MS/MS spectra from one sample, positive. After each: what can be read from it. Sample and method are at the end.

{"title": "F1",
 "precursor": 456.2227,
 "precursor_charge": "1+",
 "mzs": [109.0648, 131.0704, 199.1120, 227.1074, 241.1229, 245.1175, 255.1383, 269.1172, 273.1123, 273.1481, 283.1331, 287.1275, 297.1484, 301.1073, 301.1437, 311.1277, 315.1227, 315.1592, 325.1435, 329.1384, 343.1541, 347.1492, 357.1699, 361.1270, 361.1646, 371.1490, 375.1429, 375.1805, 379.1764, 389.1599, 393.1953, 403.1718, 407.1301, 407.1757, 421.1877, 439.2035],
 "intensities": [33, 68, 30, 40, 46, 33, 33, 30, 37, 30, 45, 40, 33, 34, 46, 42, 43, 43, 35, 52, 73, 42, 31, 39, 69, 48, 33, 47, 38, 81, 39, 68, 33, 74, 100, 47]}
Ion C22H34NO9+, likely [M+NH4]+ of C22H30O9; structure open. (p = 0.97). RT 419 s.
Peak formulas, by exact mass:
  389.1599 C21H25O7+ loss of CH9NO2
  375.1805 C21H27O6+ loss of CH7NO3
  375.1429 C20H23O7+ loss of C2H11NO2
  371.1490 C21H23O6+ loss of CH11NO3
  361.1646 C20H25O6+ loss of C2H9NO3
  357.1699 C21H25O5+ loss of CH9NO4
  347.1492 C19H23O6+
  343.1541 C20H23O5+
  329.1384 C19H21O5+
  325.1435 C20H21O4+
  315.1592 C19H23O4+
  311.1277 C19H19O4+
  297.1484 C19H21O3+
  273.1481 C17H21O3+
  245.1175 C15H17O3+
  241.1229 C16H17O2+
  227.1074 C15H15O2+
  199.1120 C14H15O+
  131.0704 C6H11O3+
  109.0648 C7H9O+

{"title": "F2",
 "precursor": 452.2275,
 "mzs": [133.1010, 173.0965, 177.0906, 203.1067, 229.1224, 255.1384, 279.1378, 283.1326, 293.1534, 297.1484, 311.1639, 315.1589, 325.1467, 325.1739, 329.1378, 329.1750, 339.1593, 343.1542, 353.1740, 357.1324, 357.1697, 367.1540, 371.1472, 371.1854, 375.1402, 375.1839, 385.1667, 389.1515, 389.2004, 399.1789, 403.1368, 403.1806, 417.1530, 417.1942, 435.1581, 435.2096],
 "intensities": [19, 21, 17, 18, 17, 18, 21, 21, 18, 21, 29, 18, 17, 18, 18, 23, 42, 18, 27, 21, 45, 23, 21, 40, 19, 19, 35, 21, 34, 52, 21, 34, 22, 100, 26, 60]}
Ion C23H34NO8+, likely [M+NH4]+ of C23H30O8; structure open. RT 420 s.

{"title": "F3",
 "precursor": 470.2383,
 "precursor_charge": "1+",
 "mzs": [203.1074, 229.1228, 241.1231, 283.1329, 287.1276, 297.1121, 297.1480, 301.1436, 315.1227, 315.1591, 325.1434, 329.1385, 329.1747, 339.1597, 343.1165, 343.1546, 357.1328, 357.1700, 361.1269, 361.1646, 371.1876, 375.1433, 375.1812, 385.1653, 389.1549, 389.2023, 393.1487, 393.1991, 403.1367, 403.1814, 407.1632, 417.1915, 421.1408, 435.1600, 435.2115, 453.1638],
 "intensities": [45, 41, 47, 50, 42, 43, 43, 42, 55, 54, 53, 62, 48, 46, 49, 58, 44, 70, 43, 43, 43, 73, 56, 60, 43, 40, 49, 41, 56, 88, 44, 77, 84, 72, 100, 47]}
Composition C23H36NO9+; not identified further. RT 423 s.

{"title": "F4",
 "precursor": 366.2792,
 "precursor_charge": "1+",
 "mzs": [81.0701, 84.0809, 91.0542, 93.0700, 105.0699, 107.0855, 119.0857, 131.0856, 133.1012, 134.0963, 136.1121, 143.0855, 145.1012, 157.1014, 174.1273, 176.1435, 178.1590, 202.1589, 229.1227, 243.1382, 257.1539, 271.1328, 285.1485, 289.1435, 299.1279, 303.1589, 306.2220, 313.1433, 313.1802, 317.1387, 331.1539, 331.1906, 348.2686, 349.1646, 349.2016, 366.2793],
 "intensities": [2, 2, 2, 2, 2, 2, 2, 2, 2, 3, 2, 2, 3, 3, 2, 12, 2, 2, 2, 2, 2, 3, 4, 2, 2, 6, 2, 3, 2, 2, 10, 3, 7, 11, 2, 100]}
Precursor loses H2O to 348.2686. Small ions: 174.1273 C12H16N+, 157.1014 C12H13+, 145.1012 C11H13+, 143.0855 C11H11+, 136.1121 C9H14N+, 134.0963 C9H12N+, 133.1012 C10H13+, 131.0856 C10H11+, 119.0857 C9H11+, 107.0855 C8H11+, 105.0699 C8H9+, 93.0700 C7H9+, 91.0542 C7H7+, 84.0809 C5H10N+, 81.0701 C6H9+. No formula scored well. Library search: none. RT 425 s.

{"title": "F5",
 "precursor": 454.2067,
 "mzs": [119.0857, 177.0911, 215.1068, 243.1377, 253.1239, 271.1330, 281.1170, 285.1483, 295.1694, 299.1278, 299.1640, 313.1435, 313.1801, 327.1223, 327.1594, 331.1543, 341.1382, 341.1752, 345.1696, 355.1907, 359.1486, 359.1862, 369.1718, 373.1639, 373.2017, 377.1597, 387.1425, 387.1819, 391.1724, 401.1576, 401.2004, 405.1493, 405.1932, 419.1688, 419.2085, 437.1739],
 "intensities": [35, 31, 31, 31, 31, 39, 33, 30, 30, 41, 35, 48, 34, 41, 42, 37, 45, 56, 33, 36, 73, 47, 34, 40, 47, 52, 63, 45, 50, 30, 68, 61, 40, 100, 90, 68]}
Ion C22H32NO9+, likely [M+NH4]+ of C22H28O9; structure open. (p = 0.97). RT 425 s.
Peak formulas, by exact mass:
  377.1597 C20H25O7+ loss of C2H7NO2
  373.1639 C21H25O6+ loss of CH7NO3
  359.1862 C21H27O5+ loss of CH5NO4
  359.1486 C20H23O6+ loss of C2H9NO3
  345.1696 C20H25O5+
  341.1752 C21H25O4+
  341.1382 C20H21O5+
  331.1543 C19H23O5+
  327.1594 C20H23O4+
  327.1223 C19H19O5+
  313.1801 C20H25O3+
  313.1435 C19H21O4+
  299.1640 C19H23O3+
  295.1694 C20H23O2+
  285.1483 C18H21O3+
  271.1330 C17H19O3+
  243.1377 C16H19O2+
  215.1068 C14H15O2+
  177.0911 C11H13O2+
  119.0857 C9H11+

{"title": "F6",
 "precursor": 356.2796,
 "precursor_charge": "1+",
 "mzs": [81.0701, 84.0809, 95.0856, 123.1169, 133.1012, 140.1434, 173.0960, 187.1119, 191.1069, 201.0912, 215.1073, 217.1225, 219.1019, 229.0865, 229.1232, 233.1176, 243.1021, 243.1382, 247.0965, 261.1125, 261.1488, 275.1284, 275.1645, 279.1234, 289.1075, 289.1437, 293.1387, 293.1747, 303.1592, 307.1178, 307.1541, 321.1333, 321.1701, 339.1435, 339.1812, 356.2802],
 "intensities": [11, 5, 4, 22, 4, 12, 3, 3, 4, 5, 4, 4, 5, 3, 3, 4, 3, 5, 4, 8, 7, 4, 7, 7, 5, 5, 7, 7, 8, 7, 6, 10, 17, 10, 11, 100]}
Composition C20H38NO4+; not identified further. This scan alone may not settle the call. RT 429 s.

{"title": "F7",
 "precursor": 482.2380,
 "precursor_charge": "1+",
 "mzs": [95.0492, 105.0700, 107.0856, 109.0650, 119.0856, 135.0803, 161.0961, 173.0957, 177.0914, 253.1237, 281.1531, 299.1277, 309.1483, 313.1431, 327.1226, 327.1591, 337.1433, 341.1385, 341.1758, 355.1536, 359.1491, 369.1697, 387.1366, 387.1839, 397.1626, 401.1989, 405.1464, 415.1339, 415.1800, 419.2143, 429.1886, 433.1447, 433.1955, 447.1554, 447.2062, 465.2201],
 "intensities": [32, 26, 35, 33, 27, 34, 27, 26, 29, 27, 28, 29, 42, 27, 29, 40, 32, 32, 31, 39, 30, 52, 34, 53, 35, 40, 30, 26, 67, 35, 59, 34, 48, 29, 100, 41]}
Composition C24H36NO9+; not identified further. RT 434 s.

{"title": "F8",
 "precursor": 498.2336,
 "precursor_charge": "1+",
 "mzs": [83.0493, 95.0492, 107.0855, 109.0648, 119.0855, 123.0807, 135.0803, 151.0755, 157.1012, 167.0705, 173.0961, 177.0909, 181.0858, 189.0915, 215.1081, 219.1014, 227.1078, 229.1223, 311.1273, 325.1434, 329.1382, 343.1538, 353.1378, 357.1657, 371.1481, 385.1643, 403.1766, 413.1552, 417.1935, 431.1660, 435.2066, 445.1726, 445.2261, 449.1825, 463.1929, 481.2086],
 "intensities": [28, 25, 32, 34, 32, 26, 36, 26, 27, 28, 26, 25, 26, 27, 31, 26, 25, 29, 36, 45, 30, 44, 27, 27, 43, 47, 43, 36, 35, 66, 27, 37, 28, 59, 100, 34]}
Ion C24H36NO10+, likely [M+NH4]+ of C24H32O10; structure open. (p = 0.96). RT 435 s.
Peak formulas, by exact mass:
  385.1643 C22H25O6+
  371.1481 C21H23O6+
  353.1378 C21H21O5+
  229.1223 C15H17O2+
  219.1014 C13H15O3+
  189.0915 C12H13O2+
  181.0858 C10H13O3+
  177.0909 C11H13O2+
  173.0961 C12H13O+
  167.0705 C9H11O3+
  157.1012 C12H13+
  151.0755 C9H11O2+
  135.0803 C9H11O+
  123.0807 C8H11O+
  119.0855 C9H11+
  109.0648 C7H9O+
  107.0855 C8H11+
  95.0492 C6H7O+
  83.0493 C5H7O+

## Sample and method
Source given for the study: Ocean Environmental Samples
Acquired on: Q Exactive
Run details: method: Q Exactive LC-MS
Study: 220420 PlumesBlooms EnvMetabOrbi
MassIVE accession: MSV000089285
